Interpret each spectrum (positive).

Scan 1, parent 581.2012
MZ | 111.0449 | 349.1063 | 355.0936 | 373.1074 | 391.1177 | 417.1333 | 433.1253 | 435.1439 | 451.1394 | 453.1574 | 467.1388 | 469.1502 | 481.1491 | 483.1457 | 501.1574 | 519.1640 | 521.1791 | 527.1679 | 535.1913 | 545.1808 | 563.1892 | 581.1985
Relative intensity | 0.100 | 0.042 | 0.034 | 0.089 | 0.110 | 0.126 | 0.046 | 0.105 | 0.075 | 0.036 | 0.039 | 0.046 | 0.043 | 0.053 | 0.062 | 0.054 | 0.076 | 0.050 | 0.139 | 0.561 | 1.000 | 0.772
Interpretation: Tentative composition C31H33O11+. Retention time: 6.0 min.
Peak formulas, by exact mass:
- 581.1985: C31H33O11+ (precursor)
- 563.1892: C31H31O10+ (loss of H2O)
- 545.1808: C31H29O9+ (loss of 2 H2O)
- 527.1679: C31H27O8+ (loss of 3 H2O)
- 521.1791: C29H29O9+ (loss of C2H4O2)
- 519.1640: C29H27O9+ (loss of C2H6O2)
- 481.1491: C26H25O9+ (loss of C5H8O2)
- 469.1502: C25H25O9+ (loss of C6H8O2)
- 451.1394: C25H23O8+ (loss of C6H10O3)
- 435.1439: C25H23O7+ (loss of C6H10O4)
- 417.1333: C25H21O6+ (loss of C6H12O5)
- 391.1177: C23H19O6+ (loss of C8H14O5)
- 373.1074: C23H17O5+
- 349.1063: C21H17O5+
- 111.0449: C6H7O2+

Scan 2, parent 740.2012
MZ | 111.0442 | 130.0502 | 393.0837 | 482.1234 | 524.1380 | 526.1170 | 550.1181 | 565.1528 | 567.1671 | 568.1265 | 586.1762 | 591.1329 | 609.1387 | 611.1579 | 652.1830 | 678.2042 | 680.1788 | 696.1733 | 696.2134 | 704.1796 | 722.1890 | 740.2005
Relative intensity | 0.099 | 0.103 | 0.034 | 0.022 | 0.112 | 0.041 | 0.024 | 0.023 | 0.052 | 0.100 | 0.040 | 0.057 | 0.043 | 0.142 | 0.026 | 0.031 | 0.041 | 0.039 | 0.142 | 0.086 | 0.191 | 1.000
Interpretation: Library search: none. Candidate ion formulas, none certain: C30H37F3NO17+ (100% of fragment height); C36H38NO14S+ (97% of fragment height). Assuming C30H37F3NO17+: main product ions: 722.1890 C30H35F3NO16+, 704.1796 C30H33F3NO15+, 696.2134 C29H37F3NO15+, 696.1733 C28H33F3NO16+, 680.1788 C28H33F3NO15+, 678.2042 C28H37FNO17+, 609.1387 C28H27F2O13+, 568.1265 C22H25F3NO13+, 130.0502 C5H8NO3+. Mass differences fit H2O to 722.1890, 2 H2O to 704.1796, C2H4O2 to 680.1788, C5H7NO3 to 611.1579. Retention time: 6.0 min.

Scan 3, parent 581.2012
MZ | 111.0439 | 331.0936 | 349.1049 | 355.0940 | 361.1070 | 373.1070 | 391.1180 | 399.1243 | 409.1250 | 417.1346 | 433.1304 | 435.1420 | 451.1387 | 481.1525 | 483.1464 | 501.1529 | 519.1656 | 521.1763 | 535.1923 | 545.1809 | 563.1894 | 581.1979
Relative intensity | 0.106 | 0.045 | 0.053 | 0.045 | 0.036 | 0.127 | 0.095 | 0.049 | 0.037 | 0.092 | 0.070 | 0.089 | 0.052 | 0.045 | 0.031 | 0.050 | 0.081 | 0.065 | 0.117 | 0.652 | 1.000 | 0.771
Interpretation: Tentative composition C31H33O11+. Retention time: 6.0 min.
Peak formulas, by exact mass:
- 581.1979: C31H33O11+ (precursor)
- 563.1894: C31H31O10+ (loss of H2O)
- 545.1809: C31H29O9+ (loss of 2 H2O)
- 519.1656: C29H27O9+ (loss of C2H6O2)
- 501.1529: C29H25O8+ (loss of C2H8O3)
- 451.1387: C25H23O8+ (loss of C6H10O3)
- 435.1420: C25H23O7+ (loss of C6H10O4)
- 417.1346: C25H21O6+ (loss of C6H12O5)
- 391.1180: C23H19O6+ (loss of C8H14O5)
- 373.1070: C23H17O5+
- 111.0439: C6H7O2+

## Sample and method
Species: Streptomyces sp. MBT84
MS platform: Shimadzu 9030 QTOF mass spectrometer
Study design: Streptomyces sp. MBT84 was grown on minimal medium agar with or without catechol to test whether catechol elicits expression of biosynthetic gene clusters. Extracts were profiled by LC-MS/MS and molecular networking, alongside medium blanks.
Preparation in this study: Agar extracted with ethyl acetate, dissolved in MeOH; Shimadzu Nexera UPLC with HSS C18 column, 0.1% formic acid water/acetonitrile gradient, Shimadzu 9030 QTOF, ESI positive, data-dependent MS/MS.
This injection: time: 5 days; material: agar culture extract; medium: minimal medium agar with 1% glycerol, 0.5% mannitol, 25 mM TES; treatment: catechol; dose: 100 µM
Dataset: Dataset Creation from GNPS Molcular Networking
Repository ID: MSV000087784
